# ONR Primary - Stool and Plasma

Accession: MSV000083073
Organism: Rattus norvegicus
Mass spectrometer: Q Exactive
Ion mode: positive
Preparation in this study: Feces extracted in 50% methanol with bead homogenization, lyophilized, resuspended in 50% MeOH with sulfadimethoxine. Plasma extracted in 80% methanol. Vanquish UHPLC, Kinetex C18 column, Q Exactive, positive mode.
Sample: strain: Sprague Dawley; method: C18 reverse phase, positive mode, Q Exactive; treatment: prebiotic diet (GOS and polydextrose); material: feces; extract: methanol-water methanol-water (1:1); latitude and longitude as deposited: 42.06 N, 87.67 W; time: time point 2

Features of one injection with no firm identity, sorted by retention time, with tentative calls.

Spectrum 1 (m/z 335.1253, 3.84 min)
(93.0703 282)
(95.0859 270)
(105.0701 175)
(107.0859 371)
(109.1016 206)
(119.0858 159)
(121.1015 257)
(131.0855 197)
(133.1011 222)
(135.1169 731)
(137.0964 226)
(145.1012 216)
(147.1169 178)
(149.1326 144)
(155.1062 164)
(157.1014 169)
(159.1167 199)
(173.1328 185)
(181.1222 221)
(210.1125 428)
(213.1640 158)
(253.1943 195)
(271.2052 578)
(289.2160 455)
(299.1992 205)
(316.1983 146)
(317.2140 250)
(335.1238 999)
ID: By mass alone: 173.1328 C13H17+, 159.1167 C12H15+, 157.1014 C12H13+, 149.1326 C11H17+, 147.1169 C11H15+, 145.1012 C11H13+, 137.0964 C9H13O+, 135.1169 C10H15+, 133.1011 C10H13+, 131.0855 C10H11+, 121.1015 C9H13+, 119.0858 C9H11+, 109.1016 C8H13+, 107.0859 C8H11+, 105.0701 C8H9+, 95.0859 C7H11+, 93.0703 C7H9+. No confident formula. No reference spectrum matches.

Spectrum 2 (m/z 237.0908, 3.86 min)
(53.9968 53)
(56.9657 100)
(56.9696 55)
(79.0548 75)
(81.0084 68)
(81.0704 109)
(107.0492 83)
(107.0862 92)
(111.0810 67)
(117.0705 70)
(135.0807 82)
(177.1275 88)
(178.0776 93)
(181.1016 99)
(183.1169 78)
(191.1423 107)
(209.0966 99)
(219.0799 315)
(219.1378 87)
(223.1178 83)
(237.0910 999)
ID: Best ion formula, uncertain: C16H13O2+.

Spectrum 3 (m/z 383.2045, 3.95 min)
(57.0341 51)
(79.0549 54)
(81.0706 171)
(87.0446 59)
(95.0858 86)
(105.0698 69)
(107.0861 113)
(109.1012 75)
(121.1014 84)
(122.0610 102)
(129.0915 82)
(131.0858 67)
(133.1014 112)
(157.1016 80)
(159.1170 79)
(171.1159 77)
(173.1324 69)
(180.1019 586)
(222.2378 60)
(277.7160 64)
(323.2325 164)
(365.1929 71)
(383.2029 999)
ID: By mass alone: 173.1324 C13H17+, 159.1170 C12H15+, 157.1016 C12H13+, 133.1014 C10H13+, 131.0858 C10H11+, 129.0915 C7H13O2+, 121.1014 C9H13+, 109.1012 C8H13+, 107.0861 C8H11+, 105.0698 C8H9+, 95.0858 C7H11+, 87.0446 C4H7O2+, 79.0549 C6H7+, 57.0341 C3H5O+. No confident formula. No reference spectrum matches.
